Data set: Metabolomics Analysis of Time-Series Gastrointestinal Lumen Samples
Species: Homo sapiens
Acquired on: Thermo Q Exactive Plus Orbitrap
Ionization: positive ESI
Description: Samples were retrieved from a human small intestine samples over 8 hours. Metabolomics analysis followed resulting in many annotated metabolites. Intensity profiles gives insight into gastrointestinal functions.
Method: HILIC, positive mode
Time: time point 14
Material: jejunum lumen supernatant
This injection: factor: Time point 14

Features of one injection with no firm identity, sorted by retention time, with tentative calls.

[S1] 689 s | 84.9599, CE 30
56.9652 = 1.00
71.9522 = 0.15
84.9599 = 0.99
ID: Likely inorganic or metal-containing ion. A better scan would help confirm this.

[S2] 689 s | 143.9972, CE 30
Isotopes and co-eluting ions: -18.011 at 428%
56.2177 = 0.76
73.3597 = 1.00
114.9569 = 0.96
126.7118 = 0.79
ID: Likely inorganic or metal-containing ion. A better scan would help confirm this.

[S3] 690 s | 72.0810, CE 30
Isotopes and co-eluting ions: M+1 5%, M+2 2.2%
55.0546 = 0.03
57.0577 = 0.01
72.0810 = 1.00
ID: C4H10N+; most likely C4H9N as [M+H]+. No structure assigned.
Chance of each structure: Pyrrolidine, C1CCNC1 as [M+H]+ 25% | 1-amino-2-methylpropan-2-ol, CC(C)(O)CN as [M+H-H2O]+ 5% | other 70%
Annotated peaks: 55.0546 = C4H7+ (loss of NH3) | 72.0810 = C4H10N+ precursor

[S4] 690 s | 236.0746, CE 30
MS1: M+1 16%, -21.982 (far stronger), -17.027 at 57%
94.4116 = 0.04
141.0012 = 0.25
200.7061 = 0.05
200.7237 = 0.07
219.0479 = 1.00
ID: C12H10O2S, seen as [M+NH4]+; assigned to Diphenylsulfone, O=S(=O)(c1ccccc1)c1ccccc1. Likely class: Benzene and substituted derivatives.
Chance of each structure for C12H10O2S [M+NH4]+: Diphenylsulfone, O=S(=O)(c1ccccc1)c1ccccc1 95% | other 5%
Annotated peaks: 141.0012 = C6H5O2S+ from *S(=O)(=O)c1ccccc1 | 219.0479 = C12H11O2S+ (loss of NH3)

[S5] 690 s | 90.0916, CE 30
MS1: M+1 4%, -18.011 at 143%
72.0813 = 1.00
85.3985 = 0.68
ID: C4H12NO+; most likely C4H11NO as [M+H]+. No structure assigned. A better scan would help confirm this.
Chance of each structure for C4H11NO [M+H]+: Dimethylethanolamine, CN(C)CCO 34% | 2-(ethylamino)ethanol, CCNCCO 9% | propan-2-yloxymethanamine, CC(C)OCN 7% | other 50%
Annotated peaks: 72.0813 = C4H10N+ (loss of H2O)

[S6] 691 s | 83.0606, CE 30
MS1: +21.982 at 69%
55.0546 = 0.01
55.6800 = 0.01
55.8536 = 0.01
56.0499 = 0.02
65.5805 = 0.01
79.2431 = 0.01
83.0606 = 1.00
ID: C4H7N2+; most likely C4H6N2 as [M+H]+. No structure assigned.

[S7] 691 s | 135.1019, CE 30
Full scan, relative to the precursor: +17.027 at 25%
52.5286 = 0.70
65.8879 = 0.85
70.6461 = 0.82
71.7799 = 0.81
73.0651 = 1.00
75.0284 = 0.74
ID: C6H15O3+; most likely C6H14O3 as [M+H]+. No structure assigned. Some main peaks are unassigned, so the spectrum may be mixed.

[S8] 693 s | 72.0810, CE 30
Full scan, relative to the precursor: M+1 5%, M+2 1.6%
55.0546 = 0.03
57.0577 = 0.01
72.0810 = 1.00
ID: Ion formula C4H10N+; adduct and structure open.
Annotated peaks: 55.0546 = C4H7+ (loss of NH3) | 72.0810 = C4H10N+ precursor

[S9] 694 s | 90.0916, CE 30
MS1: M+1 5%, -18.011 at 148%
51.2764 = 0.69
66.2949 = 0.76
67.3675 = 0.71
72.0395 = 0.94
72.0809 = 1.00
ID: Ion formula C4H12NO+; adduct and structure open. A better scan would help confirm this. Some main peaks are unassigned, so the spectrum may be mixed.

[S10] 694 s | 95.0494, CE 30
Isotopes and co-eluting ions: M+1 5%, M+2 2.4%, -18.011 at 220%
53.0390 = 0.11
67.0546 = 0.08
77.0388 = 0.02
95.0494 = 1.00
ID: C6H7O+; most likely C6H6O as [M+H]+. No structure assigned.
Chance of each structure for C6H6O [M+H]+: Phenol, Oc1ccccc1 43% | other 57%
Annotated peaks: 53.0390 = C4H5+ (loss of C2H2O) | 67.0546 = C5H7+ (loss of CO) | 77.0388 = C6H5+ (loss of H2O) | 95.0494 = C6H7O+ precursor

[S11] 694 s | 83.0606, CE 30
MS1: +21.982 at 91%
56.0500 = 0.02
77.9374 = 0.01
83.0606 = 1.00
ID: C4H7N2+; most likely C4H6N2 as [M+H]+. No structure assigned. A better scan would help confirm this.
Chance of each structure for C4H6N2 [M+H]+: Fomepizole, Cc1cn[nH]c1 31% | 4-methylimidazole, Cc1cnc[nH]1 5% | N-methylpyrazole, Cn1cccn1 3% | 5-methyl-1H-pyrazole, Cc1ccn[nH]1 3% | 1-Methylimidazole, Cn1ccnc1 3% | other 55%
Annotated peaks: 56.0500 = C3H6N+ (loss of HCN) | 83.0606 = C4H7N2+ precursor

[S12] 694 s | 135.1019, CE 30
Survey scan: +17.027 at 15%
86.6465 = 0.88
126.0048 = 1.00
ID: Ion formula C6H15O3+; adduct and structure open. A better scan would help confirm this. Some main peaks are unassigned, so the spectrum may be mixed.

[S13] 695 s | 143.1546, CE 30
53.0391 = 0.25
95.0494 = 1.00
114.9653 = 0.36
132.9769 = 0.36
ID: Ion formula probably C8H19N2+. A better scan would help confirm this. Some main peaks are unassigned, so the spectrum may be mixed.

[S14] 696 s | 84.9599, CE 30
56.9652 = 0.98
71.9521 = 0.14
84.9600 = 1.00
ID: Likely inorganic or metal-containing ion. A better scan would help confirm this.

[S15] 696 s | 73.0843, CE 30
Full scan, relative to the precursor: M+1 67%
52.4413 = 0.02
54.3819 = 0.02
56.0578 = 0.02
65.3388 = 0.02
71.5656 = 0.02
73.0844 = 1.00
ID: Ion formula C4H10N+; adduct and structure open. The selected precursor is its M+1 isotope peak.

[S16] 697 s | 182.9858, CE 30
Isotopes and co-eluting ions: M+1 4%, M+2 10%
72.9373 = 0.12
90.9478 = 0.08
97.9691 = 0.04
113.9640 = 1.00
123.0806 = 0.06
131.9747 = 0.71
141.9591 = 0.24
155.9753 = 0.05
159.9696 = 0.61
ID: Likely inorganic or metal-containing ion.
